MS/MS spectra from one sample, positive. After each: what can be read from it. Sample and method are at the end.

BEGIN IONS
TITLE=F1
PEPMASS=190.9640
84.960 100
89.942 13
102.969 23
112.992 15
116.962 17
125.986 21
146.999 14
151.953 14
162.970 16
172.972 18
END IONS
Likely inorganic or metal-containing ion. (p = 0.65). It comes off at 1.7 min.

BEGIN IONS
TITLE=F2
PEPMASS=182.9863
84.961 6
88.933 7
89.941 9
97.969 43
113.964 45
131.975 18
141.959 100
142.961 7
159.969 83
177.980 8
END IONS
Likely inorganic or metal-containing ion. (p = 0.80). It comes off at 1.7 min.

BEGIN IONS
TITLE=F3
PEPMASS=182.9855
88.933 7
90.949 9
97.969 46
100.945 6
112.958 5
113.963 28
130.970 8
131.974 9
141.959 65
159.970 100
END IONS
Likely inorganic or metal-containing ion. (p = 0.80). It comes off at 1.8 min.

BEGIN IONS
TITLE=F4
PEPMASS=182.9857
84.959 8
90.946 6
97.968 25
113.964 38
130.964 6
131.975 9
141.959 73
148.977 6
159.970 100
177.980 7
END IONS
Likely inorganic or metal-containing ion. (p = 0.80). It comes off at 1.8 min.

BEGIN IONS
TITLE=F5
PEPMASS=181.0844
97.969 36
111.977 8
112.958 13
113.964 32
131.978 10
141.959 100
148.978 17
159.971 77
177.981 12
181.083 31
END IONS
Likely inorganic or metal-containing ion. This scan alone may not settle the call. (p = 0.78). It comes off at 1.8 min.

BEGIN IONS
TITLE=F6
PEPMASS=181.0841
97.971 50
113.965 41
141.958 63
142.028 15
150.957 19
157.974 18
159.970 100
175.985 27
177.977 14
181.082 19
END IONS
Likely inorganic or metal-containing ion. (p = 0.80). It comes off at 1.9 min.

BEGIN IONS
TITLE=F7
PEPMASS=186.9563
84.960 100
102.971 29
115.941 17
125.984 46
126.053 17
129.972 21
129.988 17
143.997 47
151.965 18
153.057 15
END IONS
Likely inorganic or metal-containing ion. (p = 0.65). It comes off at 1.9 min.

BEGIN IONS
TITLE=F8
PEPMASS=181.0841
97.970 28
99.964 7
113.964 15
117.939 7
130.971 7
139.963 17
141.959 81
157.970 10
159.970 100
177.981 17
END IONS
Likely inorganic or metal-containing ion. (p = 0.80). It comes off at 1.9 min.

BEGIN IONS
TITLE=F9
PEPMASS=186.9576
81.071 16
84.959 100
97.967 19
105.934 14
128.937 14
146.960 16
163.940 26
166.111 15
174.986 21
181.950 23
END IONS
Likely inorganic or metal-containing ion. (p = 0.65). It comes off at 2.0 min.

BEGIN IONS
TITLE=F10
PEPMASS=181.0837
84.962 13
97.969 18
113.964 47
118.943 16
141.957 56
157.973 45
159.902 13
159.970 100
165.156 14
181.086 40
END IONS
Likely inorganic or metal-containing ion. (p = 0.80). It comes off at 2.0 min.

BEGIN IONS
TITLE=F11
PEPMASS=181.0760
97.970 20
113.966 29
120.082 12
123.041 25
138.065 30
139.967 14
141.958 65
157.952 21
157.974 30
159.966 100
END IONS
Likely inorganic or metal-containing ion. (p = 0.80). It comes off at 2.1 min.

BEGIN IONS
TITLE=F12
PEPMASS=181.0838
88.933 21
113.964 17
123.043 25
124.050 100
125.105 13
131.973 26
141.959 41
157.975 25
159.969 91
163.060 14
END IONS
Likely inorganic or metal-containing ion. This scan alone may not settle the call. (p = 0.78). It comes off at 2.2 min.

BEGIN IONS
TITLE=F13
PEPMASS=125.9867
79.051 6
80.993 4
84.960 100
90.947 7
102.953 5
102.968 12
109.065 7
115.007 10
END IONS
Likely inorganic or metal-containing ion. (p = 0.80). It comes off at 2.3 min.

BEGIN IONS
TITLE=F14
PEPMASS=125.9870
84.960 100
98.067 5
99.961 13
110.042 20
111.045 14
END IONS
Likely inorganic or metal-containing ion. This scan alone may not settle the call. (p = 0.78). It comes off at 2.3 min.

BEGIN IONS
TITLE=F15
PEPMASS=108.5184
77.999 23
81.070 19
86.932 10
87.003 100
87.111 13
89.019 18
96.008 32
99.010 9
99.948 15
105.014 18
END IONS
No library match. Formula: undetermined. It comes off at 2.3 min.

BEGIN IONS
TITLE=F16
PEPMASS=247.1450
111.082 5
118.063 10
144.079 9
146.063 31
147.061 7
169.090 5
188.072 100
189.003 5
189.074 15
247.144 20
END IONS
Ion formula C14H19N2O2+; adduct and structure open. It comes off at 2.4 min.

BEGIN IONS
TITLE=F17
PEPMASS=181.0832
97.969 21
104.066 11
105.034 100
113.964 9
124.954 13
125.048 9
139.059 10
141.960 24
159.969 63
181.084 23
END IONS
Likely inorganic or metal-containing ion. This scan alone may not settle the call. (p = 0.78). It comes off at 2.4 min.

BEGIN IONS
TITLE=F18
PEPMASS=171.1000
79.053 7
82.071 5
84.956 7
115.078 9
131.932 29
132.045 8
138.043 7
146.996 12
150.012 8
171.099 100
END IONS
Ion formula probably C7H16NaO3+. This ion alone may not settle the call. It comes off at 2.5 min.

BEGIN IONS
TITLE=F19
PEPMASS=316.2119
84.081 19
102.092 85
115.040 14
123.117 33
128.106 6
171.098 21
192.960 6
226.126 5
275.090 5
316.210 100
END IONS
Ion formula probably C16H30NO5+. (p = 0.58). It comes off at 2.6 min.
Annotated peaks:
- 316.210 = C16H30NO5+ (precursor)
- 123.117 = C9H15+ (loss of C7H15NO5)
- 102.092 = C5H12NO+
- 84.081 = C5H10N+
Candidates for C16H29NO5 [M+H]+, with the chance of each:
- COC(=O)CCC(=O)OCCN1C(C)(C)CC(O)CC1(C)C (38%)
- none of these (62%)

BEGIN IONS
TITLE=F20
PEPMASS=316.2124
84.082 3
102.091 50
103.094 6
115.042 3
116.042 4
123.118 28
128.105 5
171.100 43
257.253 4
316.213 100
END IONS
C16H30NO5+; most likely C16H29NO5 as [M+H]+. No structure assigned. This scan alone may not settle the call. (p = 0.74). It comes off at 2.6 min.
Annotated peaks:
- 316.213 = C16H30NO5+ (precursor)
- 123.118 = C9H15+ (loss of C7H15NO5)
- 102.091 = C5H12NO+
Candidates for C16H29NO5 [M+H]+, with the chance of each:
- COC(=O)CCC(=O)OCCN1C(C)(C)CC(O)CC1(C)C (16%)
- none of these (84%)

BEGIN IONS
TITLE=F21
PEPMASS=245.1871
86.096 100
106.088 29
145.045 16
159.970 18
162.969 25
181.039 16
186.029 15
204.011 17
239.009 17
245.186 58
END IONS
Ion formula C12H25N2O3+; adduct and structure open. This scan alone may not settle the call. Some main peaks are unassigned, so the spectrum may be mixed. It comes off at 2.7 min.

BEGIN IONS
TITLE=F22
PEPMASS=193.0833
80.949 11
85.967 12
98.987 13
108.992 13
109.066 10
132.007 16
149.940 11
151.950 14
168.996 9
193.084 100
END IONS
Ion formula probably C9H14NaO3+. This ion alone may not settle the call. It comes off at 2.8 min.

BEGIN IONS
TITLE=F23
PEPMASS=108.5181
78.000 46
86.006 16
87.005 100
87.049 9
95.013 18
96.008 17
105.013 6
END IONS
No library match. Formula: undetermined. It comes off at 2.8 min.

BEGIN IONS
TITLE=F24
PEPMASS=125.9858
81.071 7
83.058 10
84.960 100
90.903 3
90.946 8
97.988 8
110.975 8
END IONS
Likely inorganic or metal-containing ion. (p = 0.65). It comes off at 2.8 min.

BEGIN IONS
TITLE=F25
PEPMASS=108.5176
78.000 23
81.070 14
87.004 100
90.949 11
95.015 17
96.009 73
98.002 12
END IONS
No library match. Formula: undetermined. It comes off at 2.9 min.

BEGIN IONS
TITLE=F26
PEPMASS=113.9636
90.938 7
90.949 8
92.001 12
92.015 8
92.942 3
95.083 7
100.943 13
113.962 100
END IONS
Probably not a sample metabolite as such: iron adduct ion, FeC2H4NO+. This scan alone may not settle the call. (p = 0.92). It comes off at 2.9 min.

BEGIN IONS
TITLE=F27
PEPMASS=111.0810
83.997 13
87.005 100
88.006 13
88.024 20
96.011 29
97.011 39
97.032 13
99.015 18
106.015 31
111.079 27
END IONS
Ion formula probably C7H11O+. May be an in-source fragment. Some main peaks are unassigned, so the spectrum may be mixed. It comes off at 3.0 min.

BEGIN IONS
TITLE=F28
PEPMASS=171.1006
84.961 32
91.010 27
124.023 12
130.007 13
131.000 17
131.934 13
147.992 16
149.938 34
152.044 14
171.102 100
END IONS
Ion formula probably C9H15O3+. This scan alone may not settle the call. Some main peaks are unassigned, so the spectrum may be mixed. It comes off at 3.1 min.

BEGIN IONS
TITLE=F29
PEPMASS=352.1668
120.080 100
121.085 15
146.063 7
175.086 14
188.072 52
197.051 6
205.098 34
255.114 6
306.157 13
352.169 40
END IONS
Tentatively H-phe-trp-oh, NC(Cc1ccccc1)C(=O)NC(Cc1c[nH]c2ccccc12)C(=O)O or a related isomer (C20H21N3O3, [M+H]+). Class: Carboxylic acids and derivatives. (p = 0.58). It comes off at 3.3 min.
Annotated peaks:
- 352.169 = C20H22N3O3+ (precursor)
- 205.098 = C11H13N2O2+ (loss of C9H9NO)
- 188.072 = C11H10NO2+ (loss of C9H12N2O)
- 175.086 = C10H11N2O+ (loss of C10H11NO2)
- 120.080 = C8H10N+
Candidates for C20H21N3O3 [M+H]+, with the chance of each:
- H-phe-trp-oh, NC(Cc1ccccc1)C(=O)NC(Cc1c[nH]c2ccccc12)C(=O)O (43%)
- none of these (57%)

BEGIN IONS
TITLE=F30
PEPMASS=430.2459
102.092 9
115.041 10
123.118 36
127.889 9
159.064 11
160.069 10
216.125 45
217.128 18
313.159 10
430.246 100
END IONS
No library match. Formula: undetermined. It comes off at 3.4 min.

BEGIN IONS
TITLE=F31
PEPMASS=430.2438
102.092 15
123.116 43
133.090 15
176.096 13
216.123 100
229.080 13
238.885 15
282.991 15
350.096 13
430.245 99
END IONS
Ion formula probably C21H36NO8+. This scan alone may not settle the call. It comes off at 3.4 min.

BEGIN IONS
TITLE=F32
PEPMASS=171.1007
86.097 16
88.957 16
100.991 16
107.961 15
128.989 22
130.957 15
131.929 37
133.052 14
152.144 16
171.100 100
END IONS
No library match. Formula: undetermined. It comes off at 3.7 min.

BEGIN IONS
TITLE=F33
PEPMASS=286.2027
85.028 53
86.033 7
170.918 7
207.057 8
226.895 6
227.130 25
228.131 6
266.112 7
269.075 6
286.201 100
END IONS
Ion formula C15H28NO4+; adduct and structure open. This scan alone may not settle the call. It comes off at 3.8 min.

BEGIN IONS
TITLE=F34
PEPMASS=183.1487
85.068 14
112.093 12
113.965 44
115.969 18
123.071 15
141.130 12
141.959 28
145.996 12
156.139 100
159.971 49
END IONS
Ion formula C10H19N2O+; adduct and structure open. This scan alone may not settle the call. Some main peaks are unassigned, so the spectrum may be mixed. It comes off at 3.8 min.

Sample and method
Species: Homo sapiens
Acquired on: maXis 4G
Preparation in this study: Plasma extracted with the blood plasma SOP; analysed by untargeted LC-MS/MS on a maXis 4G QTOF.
Clinical group: healthy
Material: blood plasma
Dataset: Nobel twin study blood plasma
Keywords: blood, serum, twins, NAFLD, Cirrhosis
MassIVE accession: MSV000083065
